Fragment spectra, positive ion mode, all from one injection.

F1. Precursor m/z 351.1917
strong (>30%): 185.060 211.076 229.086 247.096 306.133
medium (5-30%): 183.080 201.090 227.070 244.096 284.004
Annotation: Best ion formula, uncertain: C18H27N2O5+. Estimated probability 0.51. RT = 130 s.
Annotated peaks: 183.080 = C13H11O+ | 185.060 = C12H9O2+ | 201.090 = C13H13O2+ | 247.096 = C14H15O4+ | 306.133 = C16H20NO5+ (loss of C2H7N)

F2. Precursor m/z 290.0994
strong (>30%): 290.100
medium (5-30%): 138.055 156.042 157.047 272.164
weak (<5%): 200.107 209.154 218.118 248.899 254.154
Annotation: Best ion formula, uncertain: C13H17NNaO5+. Estimated probability 0.70. RT = 131 s.
Annotated peaks: 138.055 = C7H8NO2+ | 156.042 = C8H7NNaO+ | 290.100 = C13H17NNaO5+ precursor

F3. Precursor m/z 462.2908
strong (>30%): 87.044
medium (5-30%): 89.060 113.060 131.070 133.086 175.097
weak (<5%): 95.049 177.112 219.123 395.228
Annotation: Ion C19H44NO11+, likely [M+NH4]+ of C19H40O11; structure open. Likely class: Organooxygen compounds. Estimated probability 0.75. RT = 133 s.
Annotated peaks: 87.044 = C4H7O2+ | 89.060 = C4H9O2+ | 113.060 = C6H9O2+ | 131.070 = C6H11O3+ | 133.086 = C6H13O3+ | 175.097 = C8H15O4+
Possible structures for C19H40O11 [M+NH4]+ (probability): COC(O)COCCOCCOCCOCCOCCOCCOCCOCCO (0.18) | OCCOCCOCCOCCOCCOCCOCCOCCOCCOCO (0.05) | none of these (0.77)

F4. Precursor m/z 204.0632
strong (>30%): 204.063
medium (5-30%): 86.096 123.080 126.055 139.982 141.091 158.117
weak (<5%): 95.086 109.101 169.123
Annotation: Fragments with one fitting formula: 95.086 C7H11+. RT = 133 s

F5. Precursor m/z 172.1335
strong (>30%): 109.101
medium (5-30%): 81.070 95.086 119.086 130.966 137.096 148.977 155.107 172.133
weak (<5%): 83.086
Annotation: Ion C9H18NO2+, likely [M+NH4]+ of C9H14O2; structure open. Estimated probability 0.81. RT = 134 s.
Annotated peaks: 81.070 = C6H9+ (loss of C3H9NO2) | 83.086 = C6H11+ (loss of C3H7NO2) | 95.086 = C7H11+ (loss of C2H7NO2) | 109.101 = C8H13+ (loss of CH5NO2) | 119.086 = C9H11+ (loss of 2 H2O + NH3) | 137.096 = C9H13O+ (loss of H2O + NH3) | 155.107 = C9H15O2+ (loss of NH3) | 172.133 = C9H18NO2+ precursor

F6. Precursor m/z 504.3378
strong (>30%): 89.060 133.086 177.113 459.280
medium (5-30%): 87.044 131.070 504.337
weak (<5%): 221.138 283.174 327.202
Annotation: [M+NH4]+ of C22H46O11; best candidate, uncertain: CCOCCOCCOCCOCCOCCOCCOCCOCCOCCOCCO. Likely class: Organooxygen compounds. Estimated probability 0.64. RT = 134 s.
Annotated peaks: 87.044 = C4H7O2+ | 89.060 = C4H9O2+ | 131.070 = C6H11O3+ | 133.086 = C6H13O3+ | 177.113 = C8H17O4+ | 221.138 = C10H21O5+ | 459.280 = C20H43O11+ (loss of C2H7N) | 504.337 = C22H50NO11+ precursor
Possible structures for C22H46O11 [M+NH4]+ (probability): CCOCCOCCOCCOCCOCCOCCOCCOCCOCCOCCO (0.64) | OCCOCCOCCOCCOCCCCOCCOCCOCCOCCOCCO (0.03) | none of these (0.33)

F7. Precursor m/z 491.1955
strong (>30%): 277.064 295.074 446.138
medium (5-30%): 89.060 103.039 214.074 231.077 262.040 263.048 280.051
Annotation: Losses from the precursor: C2H7N to 446.138. Fragments with one fitting formula: 103.039 C4H7O3+, 89.060 C4H9O2+. Often a marker: 89.060 (polyethylene glycol unit); isomers are possible. RT = 136 s

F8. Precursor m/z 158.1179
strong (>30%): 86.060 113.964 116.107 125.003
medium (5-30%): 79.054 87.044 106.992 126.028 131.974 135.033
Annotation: Losses from the precursor: C2H2O to 116.107. Fragments with one fitting formula: 87.044 C4H7O2+, 86.060 C4H8NO+. RT = 136 s

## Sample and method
Source: Amycolatopsis
Acquired on: Q-Exactive
Study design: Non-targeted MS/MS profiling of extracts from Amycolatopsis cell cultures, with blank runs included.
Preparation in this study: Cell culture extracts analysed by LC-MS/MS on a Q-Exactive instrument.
Sample: method: Q-Exactive LC-MS/MS; material: cell culture extract
Title: Amycolatopsis Extracts
